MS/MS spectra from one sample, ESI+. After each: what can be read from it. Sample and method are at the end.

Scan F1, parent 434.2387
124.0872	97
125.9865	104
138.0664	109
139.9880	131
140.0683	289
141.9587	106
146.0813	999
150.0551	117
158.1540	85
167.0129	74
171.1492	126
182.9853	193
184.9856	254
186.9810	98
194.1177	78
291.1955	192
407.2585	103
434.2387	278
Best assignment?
The ion is C20H36NO9+. A better scan would help confirm this.

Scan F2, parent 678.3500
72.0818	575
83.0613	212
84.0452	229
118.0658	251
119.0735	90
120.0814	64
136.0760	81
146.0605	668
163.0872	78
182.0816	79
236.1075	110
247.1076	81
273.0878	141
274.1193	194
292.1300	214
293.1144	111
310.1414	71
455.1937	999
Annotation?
Low-mass fragments fit 120.0814 C8H10N+, 118.0658 C8H8N+, 84.0452 C4H6NO+, 83.0613 C4H7N2+, 72.0818 C4H10N+. Possible markers: 84.0452 (glutamate or glutamine fragment). No confident formula. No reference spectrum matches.

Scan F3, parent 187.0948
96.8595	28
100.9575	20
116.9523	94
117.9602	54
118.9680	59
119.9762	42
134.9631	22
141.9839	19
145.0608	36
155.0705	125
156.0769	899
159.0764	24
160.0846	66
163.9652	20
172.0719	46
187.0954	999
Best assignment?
Low-mass fragments fit 172.0719 C6H10N3O3+, 156.0769 C6H10N3O2+. No confident formula. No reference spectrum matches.

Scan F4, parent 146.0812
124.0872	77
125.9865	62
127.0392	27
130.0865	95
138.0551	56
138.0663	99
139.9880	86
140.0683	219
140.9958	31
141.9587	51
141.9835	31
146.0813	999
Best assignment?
Tentative composition C6H12NO3+.

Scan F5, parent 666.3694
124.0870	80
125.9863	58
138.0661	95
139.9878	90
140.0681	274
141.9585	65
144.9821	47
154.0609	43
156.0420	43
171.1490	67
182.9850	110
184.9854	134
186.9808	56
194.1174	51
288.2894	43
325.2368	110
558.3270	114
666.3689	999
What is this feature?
Low-mass fragments fit 138.0661 C6H8N3O+, 124.0870 C6H10N3+. No confident formula. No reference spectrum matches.

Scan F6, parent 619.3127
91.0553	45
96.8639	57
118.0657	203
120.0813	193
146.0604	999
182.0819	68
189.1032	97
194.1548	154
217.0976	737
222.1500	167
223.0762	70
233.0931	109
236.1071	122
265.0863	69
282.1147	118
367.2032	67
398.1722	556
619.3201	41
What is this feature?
Low-mass fragments fit 120.0813 C8H10N+, 118.0657 C8H8N+. Possible markers: 120.0813 (phenylalanine immonium). No confident formula. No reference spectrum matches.

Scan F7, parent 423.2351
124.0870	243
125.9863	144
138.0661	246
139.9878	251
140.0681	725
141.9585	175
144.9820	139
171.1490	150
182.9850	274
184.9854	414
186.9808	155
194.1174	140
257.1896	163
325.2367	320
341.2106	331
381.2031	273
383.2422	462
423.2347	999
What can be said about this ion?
Low-mass fragments fit 138.0661 C6H8N3O+, 124.0870 C6H10N3+. No confident formula. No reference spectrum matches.

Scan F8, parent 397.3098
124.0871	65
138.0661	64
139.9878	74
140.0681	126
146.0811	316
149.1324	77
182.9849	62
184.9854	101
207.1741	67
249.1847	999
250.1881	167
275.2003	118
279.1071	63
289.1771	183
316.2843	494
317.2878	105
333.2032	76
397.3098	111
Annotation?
The ion is C27H41O2+. A better scan would help confirm this. Much of the strong signal is not assigned to this ion.

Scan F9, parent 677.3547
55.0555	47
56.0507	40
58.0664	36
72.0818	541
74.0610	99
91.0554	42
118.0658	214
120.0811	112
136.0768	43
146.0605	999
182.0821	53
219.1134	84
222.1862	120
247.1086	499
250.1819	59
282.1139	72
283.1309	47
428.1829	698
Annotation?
Low-mass fragments fit 120.0811 C8H10N+, 118.0658 C8H8N+, 74.0610 C3H8NO+, 72.0818 C4H10N+. No confident formula. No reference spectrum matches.

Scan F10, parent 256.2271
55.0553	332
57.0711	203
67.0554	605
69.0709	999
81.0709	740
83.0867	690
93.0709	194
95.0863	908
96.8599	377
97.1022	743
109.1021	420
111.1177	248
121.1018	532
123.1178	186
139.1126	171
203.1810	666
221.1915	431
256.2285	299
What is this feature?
Losses from the precursor: H2O + NH3 to 221.1915. Peaks explained: 97.1022 C7H13+, 95.0863 C7H11+, 69.0709 C5H9+. Ion C15H30NO2+, likely [M+NH4]+ of C15H26O2; structure open.

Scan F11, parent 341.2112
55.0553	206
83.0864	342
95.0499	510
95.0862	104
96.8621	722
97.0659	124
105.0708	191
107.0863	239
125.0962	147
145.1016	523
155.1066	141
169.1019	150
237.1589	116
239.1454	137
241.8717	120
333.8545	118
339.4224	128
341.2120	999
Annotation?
Tentative composition C22H29O3+.
Ranked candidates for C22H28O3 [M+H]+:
13% CC1=CCC2(C)CCC(C(C)C)=C2C(OC(=O)c2ccc(O)cc2)C1
87% something else

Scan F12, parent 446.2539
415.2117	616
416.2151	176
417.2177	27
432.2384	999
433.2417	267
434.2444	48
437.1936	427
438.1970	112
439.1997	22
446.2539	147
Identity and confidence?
The ion is C25H36NO6+. A better scan would help confirm this.

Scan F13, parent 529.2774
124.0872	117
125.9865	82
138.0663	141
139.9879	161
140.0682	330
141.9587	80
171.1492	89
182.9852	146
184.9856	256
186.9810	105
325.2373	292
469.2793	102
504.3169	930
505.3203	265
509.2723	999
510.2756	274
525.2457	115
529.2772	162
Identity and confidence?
Losses from the precursor: HF to 509.2723. Low-mass fragments fit 138.0663 C6H8N3O+, 124.0872 C6H10N3+. No confident formula. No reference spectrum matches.

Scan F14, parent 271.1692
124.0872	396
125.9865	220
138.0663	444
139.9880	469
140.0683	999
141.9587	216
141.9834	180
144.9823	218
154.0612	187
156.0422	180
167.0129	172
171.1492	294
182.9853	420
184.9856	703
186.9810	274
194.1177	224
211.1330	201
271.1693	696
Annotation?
Low-mass fragments fit 124.0872 C6H10N3+. No confident formula. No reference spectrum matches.

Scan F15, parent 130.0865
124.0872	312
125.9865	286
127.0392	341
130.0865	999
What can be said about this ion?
The ion is C6H12NO2+.

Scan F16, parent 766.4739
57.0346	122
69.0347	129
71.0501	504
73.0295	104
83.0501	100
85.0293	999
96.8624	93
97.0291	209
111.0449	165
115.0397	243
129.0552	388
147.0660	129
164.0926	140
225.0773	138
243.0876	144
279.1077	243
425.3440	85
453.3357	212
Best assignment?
Tentatively CC1OC(OC2C(OC3CCC4(C)C(CCC5(C)C4CC=C4C6CC(C)(C)CCC6(C(=O)O)CCC45C)C3(C)C=O)OCC(O)C2O)C(O)C(O)C1O or a related isomer (C41H64O12, [M+NH4]+). Class: Prenol lipids.

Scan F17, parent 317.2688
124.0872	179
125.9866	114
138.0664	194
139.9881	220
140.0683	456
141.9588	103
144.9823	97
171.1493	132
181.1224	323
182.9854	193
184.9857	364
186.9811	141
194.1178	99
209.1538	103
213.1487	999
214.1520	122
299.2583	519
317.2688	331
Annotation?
Tentative composition C18H37O4+. Much of the strong signal is not assigned to this ion.

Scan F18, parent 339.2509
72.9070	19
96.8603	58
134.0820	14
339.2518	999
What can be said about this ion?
Tentative composition C18H36NaO4+.

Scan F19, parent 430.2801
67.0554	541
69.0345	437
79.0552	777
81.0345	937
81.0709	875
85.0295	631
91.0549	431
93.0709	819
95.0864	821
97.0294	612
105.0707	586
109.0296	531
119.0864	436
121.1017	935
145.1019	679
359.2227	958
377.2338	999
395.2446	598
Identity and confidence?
Losses from the precursor: H2O + NH3 to 395.2446. Ion C22H40NO7+, likely [M+NH4]+ of C22H36O7; structure open.

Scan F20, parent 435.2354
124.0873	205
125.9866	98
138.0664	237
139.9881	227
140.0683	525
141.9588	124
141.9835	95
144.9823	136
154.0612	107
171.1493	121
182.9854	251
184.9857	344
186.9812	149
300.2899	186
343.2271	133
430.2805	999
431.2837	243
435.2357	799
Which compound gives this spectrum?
The ion is C22H36NaO7+. Another ion of the same compound would help confirm this. Much of the strong signal is not assigned to this ion.

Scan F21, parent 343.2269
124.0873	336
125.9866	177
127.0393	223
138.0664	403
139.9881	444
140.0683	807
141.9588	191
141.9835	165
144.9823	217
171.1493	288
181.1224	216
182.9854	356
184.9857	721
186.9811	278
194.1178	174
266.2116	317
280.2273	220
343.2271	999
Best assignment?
Tentative composition C22H31O3+. Much of the strong signal is not assigned to this ion.

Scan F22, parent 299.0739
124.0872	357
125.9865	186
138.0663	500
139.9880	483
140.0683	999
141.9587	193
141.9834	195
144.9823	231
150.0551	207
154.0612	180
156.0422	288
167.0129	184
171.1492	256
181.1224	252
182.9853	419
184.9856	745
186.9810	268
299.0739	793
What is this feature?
Low-mass fragments fit 154.0612 C6H8N3O2+, 138.0663 C6H8N3O+, 124.0872 C6H10N3+. No confident formula. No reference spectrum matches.

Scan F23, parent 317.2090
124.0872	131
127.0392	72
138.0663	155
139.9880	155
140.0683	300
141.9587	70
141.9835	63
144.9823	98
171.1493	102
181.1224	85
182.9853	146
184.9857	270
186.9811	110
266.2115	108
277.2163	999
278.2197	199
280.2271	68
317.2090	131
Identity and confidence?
Low-mass fragments fit 138.0663 C6H8N3O+, 124.0872 C6H10N3+. No confident formula. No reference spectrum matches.

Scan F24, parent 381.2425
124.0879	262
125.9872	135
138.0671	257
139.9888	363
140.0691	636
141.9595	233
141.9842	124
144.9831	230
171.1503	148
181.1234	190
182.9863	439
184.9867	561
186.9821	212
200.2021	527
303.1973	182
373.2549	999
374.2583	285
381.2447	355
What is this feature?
Losses from the precursor: C6H6 to 303.1973. Low-mass fragments fit 171.1503 C9H19N2O+. No confident formula. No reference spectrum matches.

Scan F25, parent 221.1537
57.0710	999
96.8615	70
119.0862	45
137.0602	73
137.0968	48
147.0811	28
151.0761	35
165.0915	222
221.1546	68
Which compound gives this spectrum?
Losses from the precursor: C4H8 to 165.0915. Fragment formulas: 165.0915 C10H13O2+, 137.0602 C8H9O2+, 57.0710 C4H9+. [M+H]+ of C14H20O2, probably 2,6-Di-tert-butyl-1,4-benzoquinone, CC(C)(C)C1=CC(=O)C=C(C(C)(C)C)C1=O. Class: Prenol lipids.
Ranked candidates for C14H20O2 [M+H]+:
80% 2,6-Di-tert-butyl-1,4-benzoquinone, CC(C)(C)C1=CC(=O)C=C(C(C)(C)C)C1=O
8% CC(C)(C)C1=CC(=O)C(C(C)(C)C)=CC1=O
12% something else
